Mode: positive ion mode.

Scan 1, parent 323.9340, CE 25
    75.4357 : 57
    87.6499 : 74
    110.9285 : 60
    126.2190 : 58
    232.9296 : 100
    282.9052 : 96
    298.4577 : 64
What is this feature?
Likely inorganic or metal-containing ion. Confidence 0.80. RT = 21.2 min

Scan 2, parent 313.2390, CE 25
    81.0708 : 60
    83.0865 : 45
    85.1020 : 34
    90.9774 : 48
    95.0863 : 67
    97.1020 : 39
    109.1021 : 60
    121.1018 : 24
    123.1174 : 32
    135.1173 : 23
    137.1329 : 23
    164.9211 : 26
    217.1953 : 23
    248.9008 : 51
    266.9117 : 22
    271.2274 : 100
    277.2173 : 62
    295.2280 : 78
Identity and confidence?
Composition C18H33O4+; not identified further. Confidence 0.97. The spectrum may be mixed. RT = 21.3 min.
Peak assignments: 81.0708 = C6H9+; 83.0865 = C6H11+; 85.1020 = C6H13+; 95.0863 = C7H11+; 97.1020 = C7H13+; 109.1021 = C8H13+; 121.1018 = C9H13+ (loss of C9H20O4); 123.1174 = C9H15+ (loss of C9H18O4); 135.1173 = C10H15+ (loss of C8H18O4); 137.1329 = C10H17+ (loss of C8H16O4)

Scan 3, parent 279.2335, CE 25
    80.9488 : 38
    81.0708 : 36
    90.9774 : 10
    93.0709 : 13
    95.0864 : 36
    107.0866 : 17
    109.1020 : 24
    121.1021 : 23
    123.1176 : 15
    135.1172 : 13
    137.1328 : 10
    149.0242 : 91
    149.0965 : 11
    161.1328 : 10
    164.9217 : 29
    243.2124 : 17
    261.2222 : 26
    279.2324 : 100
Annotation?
Composition C18H31O2+; not identified further. Likely class: Fatty Acyls. Confidence 1.00. The spectrum may be mixed. RT = 21.3 min.
Peak assignments: 81.0708 = C6H9+ (loss of C12H22O2); 93.0709 = C7H9+ (loss of C11H22O2); 95.0864 = C7H11+ (loss of C11H20O2); 107.0866 = C8H11+ (loss of C10H20O2); 109.1020 = C8H13+ (loss of C10H18O2); 121.1021 = C9H13+ (loss of C9H18O2); 123.1176 = C9H15+ (loss of C9H16O2); 135.1172 = C10H15+ (loss of C8H16O2); 137.1328 = C10H17+ (loss of C8H14O2); 149.0965 = C10H13O+ (loss of C8H18O); 243.2124 = C18H27+ (loss of 2 H2O); 279.2324 = C18H31O2+ (precursor)

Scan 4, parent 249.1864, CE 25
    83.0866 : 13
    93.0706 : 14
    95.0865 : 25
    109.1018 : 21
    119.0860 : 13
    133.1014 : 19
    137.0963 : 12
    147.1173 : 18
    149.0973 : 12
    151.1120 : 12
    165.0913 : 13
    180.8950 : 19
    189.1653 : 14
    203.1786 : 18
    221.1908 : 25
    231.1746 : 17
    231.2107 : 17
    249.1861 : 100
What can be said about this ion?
Composition C16H25O2+; not identified further. Confidence 0.98. RT = 21.4 min.
Peak assignments: 83.0866 = C6H11+ (loss of C10H14O2); 93.0706 = C7H9+ (loss of C9H16O2); 95.0865 = C7H11+ (loss of C9H14O2); 109.1018 = C8H13+ (loss of C8H12O2); 119.0860 = C9H11+ (loss of C7H14O2); 133.1014 = C10H13+ (loss of C6H12O2); 137.0963 = C9H13O+ (loss of C7H12O); 147.1173 = C11H15+ (loss of C5H10O2); 149.0973 = C10H13O+ (loss of C6H12O); 189.1653 = C14H21+ (loss of C2H4O2); 249.1861 = C16H25O2+ (precursor)

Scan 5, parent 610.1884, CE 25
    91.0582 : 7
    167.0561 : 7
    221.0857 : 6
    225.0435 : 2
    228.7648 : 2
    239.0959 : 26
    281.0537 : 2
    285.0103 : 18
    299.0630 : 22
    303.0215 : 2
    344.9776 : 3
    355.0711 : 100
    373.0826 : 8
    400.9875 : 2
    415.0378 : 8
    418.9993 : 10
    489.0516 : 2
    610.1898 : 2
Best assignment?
Likely siloxane background ion. Confidence 0.95. RT = 21.4 min

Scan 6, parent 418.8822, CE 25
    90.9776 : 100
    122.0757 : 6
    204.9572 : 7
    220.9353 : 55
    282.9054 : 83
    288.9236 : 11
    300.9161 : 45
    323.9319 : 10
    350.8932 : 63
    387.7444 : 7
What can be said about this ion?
Likely inorganic or metal-containing ion. Confidence 0.80. RT = 21.4 min

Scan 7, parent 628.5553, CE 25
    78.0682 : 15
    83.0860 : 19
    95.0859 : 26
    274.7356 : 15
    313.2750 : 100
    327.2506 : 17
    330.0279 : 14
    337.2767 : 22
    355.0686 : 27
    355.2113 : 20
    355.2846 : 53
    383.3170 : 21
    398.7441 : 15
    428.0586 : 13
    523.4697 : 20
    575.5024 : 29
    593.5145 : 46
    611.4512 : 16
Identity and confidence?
Ion formula probably C37H74NO6+. A better scan would help confirm this. RT = 21.4 min

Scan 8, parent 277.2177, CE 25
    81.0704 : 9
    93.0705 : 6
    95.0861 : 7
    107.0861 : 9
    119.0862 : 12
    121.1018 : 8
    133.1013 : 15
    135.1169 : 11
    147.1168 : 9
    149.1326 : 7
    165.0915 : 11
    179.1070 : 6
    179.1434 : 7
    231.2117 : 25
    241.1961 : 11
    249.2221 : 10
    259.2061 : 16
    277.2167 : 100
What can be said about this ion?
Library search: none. Formula: undetermined. Small ions: 121.1018 C9H13+, 119.0862 C9H11+, 107.0861 C8H11+, 95.0861 C7H11+, 93.0705 C7H9+, 81.0704 C6H9+. RT = 21.4 min

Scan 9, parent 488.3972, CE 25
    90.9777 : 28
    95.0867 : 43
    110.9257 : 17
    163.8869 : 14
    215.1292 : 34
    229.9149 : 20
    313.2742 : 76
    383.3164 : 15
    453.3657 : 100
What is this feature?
Composition C27H54NO6+; not identified further. A better scan would help confirm this. RT = 21.4 min

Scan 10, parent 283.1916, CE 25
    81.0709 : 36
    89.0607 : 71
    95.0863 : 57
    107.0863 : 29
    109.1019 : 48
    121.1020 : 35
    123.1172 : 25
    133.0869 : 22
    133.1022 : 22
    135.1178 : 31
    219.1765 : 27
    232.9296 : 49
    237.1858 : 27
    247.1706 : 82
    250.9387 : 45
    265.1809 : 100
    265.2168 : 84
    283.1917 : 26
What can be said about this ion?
C16H27O4+; most likely C16H26O4 as [M+H]+. No structure assigned. Confidence 0.76. The spectrum may be mixed. RT = 21.4 min.
Peak assignments: 81.0709 = C6H9+; 95.0863 = C7H11+ (loss of C9H16O4); 107.0863 = C8H11+ (loss of C8H16O4); 109.1019 = C8H13+ (loss of C8H14O4); 121.1020 = C9H13+ (loss of C7H14O4); 123.1172 = C9H15+ (loss of C7H12O4); 133.1022 = C10H13+ (loss of C6H14O4); 135.1178 = C10H15+ (loss of C6H12O4); 219.1765 = C15H23O+ (loss of CH2O2 + H2O); 247.1706 = C16H23O2+ (loss of 2 H2O); 283.1917 = C16H27O4+ (precursor)

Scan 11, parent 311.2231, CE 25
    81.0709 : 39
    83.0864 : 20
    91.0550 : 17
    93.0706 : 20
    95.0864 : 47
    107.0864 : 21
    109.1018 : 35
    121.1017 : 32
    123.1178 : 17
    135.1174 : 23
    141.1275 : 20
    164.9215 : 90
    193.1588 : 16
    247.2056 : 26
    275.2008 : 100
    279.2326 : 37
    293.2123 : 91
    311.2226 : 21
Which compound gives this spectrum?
Composition C18H31O4+; not identified further. The spectrum may be mixed. RT = 21.4 min

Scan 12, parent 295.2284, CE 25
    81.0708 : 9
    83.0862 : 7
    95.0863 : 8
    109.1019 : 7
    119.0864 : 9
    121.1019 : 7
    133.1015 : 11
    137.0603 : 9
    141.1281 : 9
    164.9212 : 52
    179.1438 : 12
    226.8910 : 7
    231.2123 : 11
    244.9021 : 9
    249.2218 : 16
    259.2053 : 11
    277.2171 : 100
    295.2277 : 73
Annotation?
C18H31O3+; most likely C18H30O3 as [M+H]+. No structure assigned. RT = 21.5 min

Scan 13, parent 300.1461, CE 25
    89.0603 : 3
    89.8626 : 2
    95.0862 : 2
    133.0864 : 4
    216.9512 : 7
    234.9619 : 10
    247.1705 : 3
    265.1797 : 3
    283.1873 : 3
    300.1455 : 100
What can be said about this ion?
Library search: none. Formula: undetermined. Small ions: 95.0862 C7H11+, 89.0603 C4H9O2+. Commonly read as 89.0603 (polyethylene glycol unit), though other structures fit. The spectrum may be mixed. RT = 21.5 min

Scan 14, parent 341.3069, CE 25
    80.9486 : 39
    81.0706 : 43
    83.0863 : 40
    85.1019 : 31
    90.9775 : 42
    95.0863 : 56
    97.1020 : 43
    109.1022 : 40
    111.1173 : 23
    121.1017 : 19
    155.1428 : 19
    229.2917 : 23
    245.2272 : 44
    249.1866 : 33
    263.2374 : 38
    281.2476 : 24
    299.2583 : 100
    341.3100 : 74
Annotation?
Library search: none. Formula: undetermined. Small ions: 121.1017 C9H13+, 111.1173 C8H15+, 109.1022 C8H13+, 97.1020 C7H13+, 95.0863 C7H11+, 85.1019 C6H13+, 83.0863 C6H11+, 81.0706 C6H9+. RT = 21.6 min

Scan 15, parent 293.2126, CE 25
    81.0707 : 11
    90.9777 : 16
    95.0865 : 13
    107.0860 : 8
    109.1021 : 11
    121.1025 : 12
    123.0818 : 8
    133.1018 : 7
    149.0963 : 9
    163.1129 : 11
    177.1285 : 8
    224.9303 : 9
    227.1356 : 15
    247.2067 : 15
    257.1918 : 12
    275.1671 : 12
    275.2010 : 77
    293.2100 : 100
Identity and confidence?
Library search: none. Formula: undetermined. Neutral losses: 2 H2O to 257.1918. Small ions: 163.1129 C11H15O+, 133.1018 C10H13+, 123.0818 C8H11O+, 121.1025 C9H13+, 109.1021 C8H13+, 107.0860 C8H11+, 95.0865 C7H11+, 81.0707 C6H9+. RT = 21.6 min

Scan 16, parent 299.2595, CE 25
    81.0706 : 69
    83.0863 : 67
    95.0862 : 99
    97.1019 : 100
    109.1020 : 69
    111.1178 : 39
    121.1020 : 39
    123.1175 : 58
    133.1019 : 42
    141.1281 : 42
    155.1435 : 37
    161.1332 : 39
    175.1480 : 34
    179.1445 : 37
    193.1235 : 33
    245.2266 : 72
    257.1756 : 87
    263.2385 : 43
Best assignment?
C18H35O3+; most likely C18H34O3 as [M+H]+. No structure assigned. Confidence 0.78. The spectrum may be mixed. RT = 21.6 min.
Ranked candidates for C18H34O3 [M+H]+: FA 18:1+1O, CCCCCCCCC1OC1CCCCCCCC(=O)O: 0.15; 10-Oxooctadecanoic acid, CCCCCCCCC(=O)CCCCCCCCC(=O)O: 0.05; 12-Oxooctadecanoic acid, CCCCCCC(=O)CCCCCCCCCCC(=O)O: 0.04; not listed: 0.76
Peak assignments: 81.0706 = C6H9+; 83.0863 = C6H11+; 95.0862 = C7H11+; 97.1019 = C7H13+; 109.1020 = C8H13+ (loss of C10H22O3); 111.1178 = C8H15+ (loss of C10H20O3); 121.1020 = C9H13+ (loss of C9H22O3); 123.1175 = C9H15+ (loss of C9H20O3); 133.1019 = C10H13+ (loss of C8H22O3); 141.1281 = C9H17O+ (loss of C9H18O2); 155.1435 = C10H19O+ (loss of C8H16O2); 161.1332 = C12H17+ (loss of C6H18O3); 263.2385 = C18H31O+ (loss of 2 H2O)

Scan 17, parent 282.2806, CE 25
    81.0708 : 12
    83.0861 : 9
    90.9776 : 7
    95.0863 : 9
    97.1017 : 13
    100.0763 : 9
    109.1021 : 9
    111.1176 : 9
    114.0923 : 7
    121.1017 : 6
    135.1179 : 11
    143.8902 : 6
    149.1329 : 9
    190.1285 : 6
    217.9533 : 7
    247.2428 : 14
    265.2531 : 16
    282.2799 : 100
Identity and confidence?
Composition C18H36NO+; not identified further. Confidence 0.99. RT = 21.6 min.
Peak assignments: 81.0708 = C6H9+; 83.0861 = C6H11+ (loss of C12H25NO); 95.0863 = C7H11+ (loss of C11H25NO); 97.1017 = C7H13+ (loss of C11H23NO); 100.0763 = C5H10NO+ (loss of C13H26); 109.1021 = C8H13+ (loss of C10H23NO); 111.1176 = C8H15+ (loss of C10H21NO); 114.0923 = C6H12NO+ (loss of C12H24); 121.1017 = C9H13+ (loss of C9H23NO); 135.1179 = C10H15+ (loss of C8H21NO); 149.1329 = C11H17+ (loss of C7H19NO); 282.2799 = C18H36NO+ (precursor)

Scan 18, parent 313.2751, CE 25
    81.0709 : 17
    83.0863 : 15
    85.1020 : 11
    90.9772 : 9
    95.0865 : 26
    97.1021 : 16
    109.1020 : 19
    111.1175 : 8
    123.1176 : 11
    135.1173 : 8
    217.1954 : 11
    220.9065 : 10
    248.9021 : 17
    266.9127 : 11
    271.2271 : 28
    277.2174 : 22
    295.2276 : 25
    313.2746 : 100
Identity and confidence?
Composition C19H37O3+; not identified further. Possibly formed in the source. Confidence 0.99. The spectrum may be mixed. RT = 21.6 min.
Peak assignments: 81.0709 = C6H9+; 83.0863 = C6H11+; 85.1020 = C6H13+; 95.0865 = C7H11+; 97.1021 = C7H13+; 109.1020 = C8H13+; 111.1175 = C8H15+; 123.1176 = C9H15+ (loss of C10H22O3); 135.1173 = C10H15+ (loss of C9H22O3); 313.2746 = C19H37O3+ (precursor)

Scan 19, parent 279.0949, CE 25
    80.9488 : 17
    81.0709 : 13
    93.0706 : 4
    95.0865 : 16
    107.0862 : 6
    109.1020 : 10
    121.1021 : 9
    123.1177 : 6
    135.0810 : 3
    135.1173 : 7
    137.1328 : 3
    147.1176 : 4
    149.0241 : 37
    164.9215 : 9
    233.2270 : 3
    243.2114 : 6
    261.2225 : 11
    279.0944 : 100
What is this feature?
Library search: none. Formula: undetermined. Small ions: 95.0865 C7H11+, 93.0706 C7H9+, 81.0709 C6H9+. The spectrum may be mixed. RT = 21.6 min

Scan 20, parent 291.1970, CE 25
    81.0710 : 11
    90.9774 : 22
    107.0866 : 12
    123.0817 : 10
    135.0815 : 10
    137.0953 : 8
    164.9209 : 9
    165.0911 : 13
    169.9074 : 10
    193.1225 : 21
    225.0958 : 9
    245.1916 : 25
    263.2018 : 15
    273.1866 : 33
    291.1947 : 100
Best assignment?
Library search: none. Formula: undetermined. Neutral losses: H2O to 273.1866, CH2O2 to 245.1916. Small ions: 135.0815 C9H11O+, 123.0817 C8H11O+, 107.0866 C8H11+, 81.0710 C6H9+. RT = 21.7 min

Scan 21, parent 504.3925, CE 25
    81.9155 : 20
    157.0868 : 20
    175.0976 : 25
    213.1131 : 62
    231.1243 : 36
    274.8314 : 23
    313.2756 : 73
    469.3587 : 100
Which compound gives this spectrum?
Composition C27H54NO7+; not identified further. Likely class: Glycerolipids. Confidence 1.00. RT = 21.7 min.
Peak assignments: 157.0868 = C8H13O3+; 175.0976 = C8H15O4+; 213.1131 = C11H17O4+; 231.1243 = C11H19O5+; 313.2756 = C19H37O3+ (loss of C8H17NO4)

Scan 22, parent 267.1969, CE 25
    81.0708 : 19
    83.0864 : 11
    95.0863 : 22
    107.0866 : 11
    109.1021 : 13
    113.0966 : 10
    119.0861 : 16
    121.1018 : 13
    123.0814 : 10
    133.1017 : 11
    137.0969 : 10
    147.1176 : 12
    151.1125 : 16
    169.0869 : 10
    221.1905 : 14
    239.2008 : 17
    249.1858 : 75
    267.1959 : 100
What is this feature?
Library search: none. Formula: undetermined. Small ions: 147.1176 C11H15+, 137.0969 C9H13O+, 123.0814 C8H11O+, 121.1018 C9H13+, 119.0861 C9H11+, 109.1021 C8H13+, 107.0866 C8H11+, 95.0863 C7H11+, 83.0864 C6H11+, 81.0708 C6H9+. RT = 21.7 min

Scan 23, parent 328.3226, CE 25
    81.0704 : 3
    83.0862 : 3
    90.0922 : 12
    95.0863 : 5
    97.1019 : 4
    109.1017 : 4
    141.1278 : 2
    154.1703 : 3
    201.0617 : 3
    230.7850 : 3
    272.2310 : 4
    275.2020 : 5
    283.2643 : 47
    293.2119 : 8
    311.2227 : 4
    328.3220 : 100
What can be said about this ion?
Composition C20H42NO2+; not identified further. The spectrum may be mixed. RT = 21.7 min

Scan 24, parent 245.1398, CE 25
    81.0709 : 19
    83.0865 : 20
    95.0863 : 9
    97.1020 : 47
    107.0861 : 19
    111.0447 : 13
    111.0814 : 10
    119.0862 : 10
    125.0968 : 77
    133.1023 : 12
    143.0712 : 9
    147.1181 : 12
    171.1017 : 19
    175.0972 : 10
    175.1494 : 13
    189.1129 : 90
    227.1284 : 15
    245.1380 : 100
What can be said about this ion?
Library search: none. Formula: undetermined. Neutral losses: C6H10O5 to 83.0865. Small ions: 143.0712 C7H11O3+, 125.0968 C8H13O+, 111.0814 C7H11O+, 111.0447 C6H7O2+, 107.0861 C8H11+, 97.1020 C7H13+, 95.0863 C7H11+, 83.0865 C6H11+, 81.0709 C6H9+. RT = 21.7 min

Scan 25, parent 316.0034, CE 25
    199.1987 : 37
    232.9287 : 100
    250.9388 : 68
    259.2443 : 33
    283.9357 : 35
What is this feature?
Likely inorganic or metal-containing ion. Confidence 0.65. RT = 21.7 min

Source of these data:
Organism or sample type: Mus musculus
Instrument: Thermo Q Exactive Plus Orbitrap
Run details: time: 16 weeks; method: positive mode, reversed phase C18; treatment: normal diet; genotype: wild type; material: liver
Data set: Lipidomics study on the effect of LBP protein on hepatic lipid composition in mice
